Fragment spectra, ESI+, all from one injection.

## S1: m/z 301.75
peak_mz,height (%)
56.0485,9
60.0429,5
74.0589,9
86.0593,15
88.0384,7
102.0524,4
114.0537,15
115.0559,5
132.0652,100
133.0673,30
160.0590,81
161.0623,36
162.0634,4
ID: Reads as inorganic or metal-containing ion. This scan alone may not settle the call. RT = 165 s

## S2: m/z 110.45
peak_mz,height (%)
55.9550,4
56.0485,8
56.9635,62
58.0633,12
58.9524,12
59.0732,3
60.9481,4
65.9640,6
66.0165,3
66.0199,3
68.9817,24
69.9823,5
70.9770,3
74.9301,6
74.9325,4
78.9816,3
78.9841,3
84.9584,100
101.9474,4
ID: Reads as inorganic or metal-containing ion. RT = 166 s

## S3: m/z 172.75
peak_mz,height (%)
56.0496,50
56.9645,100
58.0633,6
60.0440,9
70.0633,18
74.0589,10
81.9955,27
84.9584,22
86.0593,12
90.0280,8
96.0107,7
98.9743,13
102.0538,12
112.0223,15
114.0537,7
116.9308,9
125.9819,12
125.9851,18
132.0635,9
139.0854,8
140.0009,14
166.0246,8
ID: Reads as inorganic or metal-containing ion. This scan alone may not settle the call. RT = 166 s

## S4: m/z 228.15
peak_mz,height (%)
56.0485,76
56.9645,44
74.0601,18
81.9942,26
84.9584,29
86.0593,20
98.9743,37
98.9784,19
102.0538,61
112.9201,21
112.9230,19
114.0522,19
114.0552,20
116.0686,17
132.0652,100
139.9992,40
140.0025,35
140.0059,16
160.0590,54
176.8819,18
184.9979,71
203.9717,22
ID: Reads as inorganic or metal-containing ion. This scan alone may not settle the call. RT = 166 s

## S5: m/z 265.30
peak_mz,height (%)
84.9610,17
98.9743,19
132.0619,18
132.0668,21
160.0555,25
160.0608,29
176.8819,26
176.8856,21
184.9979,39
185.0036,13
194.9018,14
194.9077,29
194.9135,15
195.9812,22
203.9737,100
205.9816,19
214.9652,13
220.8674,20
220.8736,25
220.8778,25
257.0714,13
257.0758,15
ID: Reads as inorganic or metal-containing ion. This scan alone may not settle the call. RT = 166 s

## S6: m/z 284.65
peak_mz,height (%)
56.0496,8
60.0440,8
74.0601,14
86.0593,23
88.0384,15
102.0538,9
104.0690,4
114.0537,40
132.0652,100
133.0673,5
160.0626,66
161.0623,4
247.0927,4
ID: By mass alone: 74.0601 C3H8NO+, 60.0440 C2H6NO+, 56.0496 C3H6N+. No confident formula. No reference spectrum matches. RT = 166 s

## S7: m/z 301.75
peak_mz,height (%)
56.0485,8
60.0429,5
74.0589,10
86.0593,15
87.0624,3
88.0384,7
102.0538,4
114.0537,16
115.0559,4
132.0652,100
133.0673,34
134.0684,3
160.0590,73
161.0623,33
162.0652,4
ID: Reads as inorganic or metal-containing ion. This scan alone may not settle the call. RT = 166 s

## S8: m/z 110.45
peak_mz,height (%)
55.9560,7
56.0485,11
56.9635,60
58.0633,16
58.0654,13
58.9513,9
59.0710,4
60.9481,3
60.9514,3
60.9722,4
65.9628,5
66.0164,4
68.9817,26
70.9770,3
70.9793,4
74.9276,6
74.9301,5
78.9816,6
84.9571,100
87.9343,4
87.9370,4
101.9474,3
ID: Reads as inorganic or metal-containing ion. RT = 166 s

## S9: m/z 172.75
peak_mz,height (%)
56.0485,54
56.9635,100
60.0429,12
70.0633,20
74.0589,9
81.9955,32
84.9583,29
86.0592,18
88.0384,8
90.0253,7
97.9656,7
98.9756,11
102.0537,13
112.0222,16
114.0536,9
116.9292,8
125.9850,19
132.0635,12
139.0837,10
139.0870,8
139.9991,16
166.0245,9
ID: Reads as inorganic or metal-containing ion. This scan alone may not settle the call. RT = 167 s

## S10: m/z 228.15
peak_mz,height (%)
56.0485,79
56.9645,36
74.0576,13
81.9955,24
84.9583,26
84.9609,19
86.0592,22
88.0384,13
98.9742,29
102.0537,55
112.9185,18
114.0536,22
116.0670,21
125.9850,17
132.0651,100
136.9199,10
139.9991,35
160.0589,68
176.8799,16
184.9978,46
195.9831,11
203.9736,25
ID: Reads as inorganic or metal-containing ion. This scan alone may not settle the call. RT = 167 s

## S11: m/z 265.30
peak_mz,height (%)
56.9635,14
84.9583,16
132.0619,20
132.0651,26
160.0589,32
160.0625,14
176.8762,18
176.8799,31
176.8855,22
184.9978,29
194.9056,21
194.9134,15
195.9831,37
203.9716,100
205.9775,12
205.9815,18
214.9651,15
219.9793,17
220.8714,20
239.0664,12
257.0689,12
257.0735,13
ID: Reads as inorganic or metal-containing ion. This scan alone may not settle the call. RT = 167 s

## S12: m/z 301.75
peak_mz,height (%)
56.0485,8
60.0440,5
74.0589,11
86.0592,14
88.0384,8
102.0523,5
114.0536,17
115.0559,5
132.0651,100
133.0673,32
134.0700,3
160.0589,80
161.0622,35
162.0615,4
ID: Reads as inorganic or metal-containing ion. This scan alone may not settle the call. RT = 167 s

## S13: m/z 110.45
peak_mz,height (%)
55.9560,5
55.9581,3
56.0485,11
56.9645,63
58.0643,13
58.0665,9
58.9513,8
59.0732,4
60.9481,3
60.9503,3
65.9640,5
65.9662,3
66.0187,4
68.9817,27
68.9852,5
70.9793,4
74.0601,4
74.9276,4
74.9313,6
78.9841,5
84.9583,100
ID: Reads as inorganic or metal-containing ion. RT = 167 s

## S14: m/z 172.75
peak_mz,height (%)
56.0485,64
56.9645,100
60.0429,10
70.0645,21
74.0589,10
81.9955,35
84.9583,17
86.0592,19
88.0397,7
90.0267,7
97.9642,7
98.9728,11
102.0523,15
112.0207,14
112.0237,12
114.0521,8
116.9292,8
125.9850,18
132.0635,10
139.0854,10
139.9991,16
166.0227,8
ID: Reads as inorganic or metal-containing ion. This scan alone may not settle the call. RT = 167 s

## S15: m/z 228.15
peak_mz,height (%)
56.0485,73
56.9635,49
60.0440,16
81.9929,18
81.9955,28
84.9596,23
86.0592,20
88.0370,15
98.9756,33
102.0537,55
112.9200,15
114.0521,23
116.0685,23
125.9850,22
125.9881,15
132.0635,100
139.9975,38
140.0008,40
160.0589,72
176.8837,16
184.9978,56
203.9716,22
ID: Reads as inorganic or metal-containing ion. This scan alone may not settle the call. RT = 167 s

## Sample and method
Species named by the depositors: Water
Run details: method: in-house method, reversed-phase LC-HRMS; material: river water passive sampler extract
Keywords: Network
MassIVE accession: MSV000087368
